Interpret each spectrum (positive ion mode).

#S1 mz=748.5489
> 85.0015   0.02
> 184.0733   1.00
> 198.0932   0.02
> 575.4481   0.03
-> Ion C40H79NO9P+, likely [M+H]+ of C40H78NO9P; structure open. Class: Glycerophospholipids. Estimated probability 0.81.
Annotated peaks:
- 184.0733: C5H15NO4P+

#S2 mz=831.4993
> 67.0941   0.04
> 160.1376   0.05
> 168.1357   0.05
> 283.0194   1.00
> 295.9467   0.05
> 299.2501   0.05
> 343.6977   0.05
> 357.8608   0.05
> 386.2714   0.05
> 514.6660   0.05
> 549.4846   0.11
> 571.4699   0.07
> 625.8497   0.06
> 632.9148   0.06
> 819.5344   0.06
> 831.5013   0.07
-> Likely the lipid PI 32:1 (C41H77O13P, [M+Na]+). Estimated probability 0.73.
Annotated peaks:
- 283.0194: C6H13NaO9P+
- 549.4846: C33H66NaO4+
- 831.5013: C41H77NaO13P+ precursor

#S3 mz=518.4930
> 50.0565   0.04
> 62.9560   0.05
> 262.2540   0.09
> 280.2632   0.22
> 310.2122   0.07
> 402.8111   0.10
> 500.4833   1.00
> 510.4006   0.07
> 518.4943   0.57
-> Best ion formula, uncertain: C34H64NO2+. Estimated probability 0.75.
Annotated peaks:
- 262.2540: C18H32N+
- 280.2632: C18H34NO+
- 500.4833: C34H62NO+ loss of H2O
- 518.4943: C34H64NO2+ precursor

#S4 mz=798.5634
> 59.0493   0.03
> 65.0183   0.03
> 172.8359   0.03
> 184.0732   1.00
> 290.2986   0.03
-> Ion C44H81NO9P+, likely [M+H]+ of C44H80NO9P; structure open. Class: Glycerophospholipids. Estimated probability 0.85.
Annotated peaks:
- 184.0732: C5H15NO4P+

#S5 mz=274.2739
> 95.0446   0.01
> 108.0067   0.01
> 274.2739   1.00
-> Best ion formula, uncertain: C16H36NO2+. This scan alone may not settle the call.

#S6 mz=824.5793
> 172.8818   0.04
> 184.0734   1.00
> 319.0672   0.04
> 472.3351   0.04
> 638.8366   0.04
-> Ion C46H83NO9P+, likely [M+H]+ of C46H82NO9P; structure open. Class: Glycerophospholipids. Estimated probability 0.85.
Annotated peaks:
- 184.0734: C5H15NO4P+

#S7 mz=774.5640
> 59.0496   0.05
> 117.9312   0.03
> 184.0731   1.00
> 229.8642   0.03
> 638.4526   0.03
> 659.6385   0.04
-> Likely the lipid PC 34:2;O (C42H80NO9P, [M+H]+). Estimated probability 0.80.
Annotated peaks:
- 59.0496: C3H7O+
- 184.0731: C5H15NO4P+

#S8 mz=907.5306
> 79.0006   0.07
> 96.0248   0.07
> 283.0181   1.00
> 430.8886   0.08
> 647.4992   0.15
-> Likely the lipid PI 38:5 (C47H81O13P, [M+Na]+). Estimated probability 0.81.
Annotated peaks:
- 283.0181: C6H13NaO9P+

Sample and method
Sample origin: Homo sapiens
Acquired on: Thermo Q Exactive Orbitrap
Study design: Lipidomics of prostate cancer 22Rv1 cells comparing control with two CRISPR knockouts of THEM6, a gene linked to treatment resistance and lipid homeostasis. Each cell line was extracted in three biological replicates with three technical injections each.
Material: prostate cancer cells
Extract: butanol-methanol 1:1
Genotype: THEM6 knockout 2 (CRISPR)
Strain: 22Rv1
Sample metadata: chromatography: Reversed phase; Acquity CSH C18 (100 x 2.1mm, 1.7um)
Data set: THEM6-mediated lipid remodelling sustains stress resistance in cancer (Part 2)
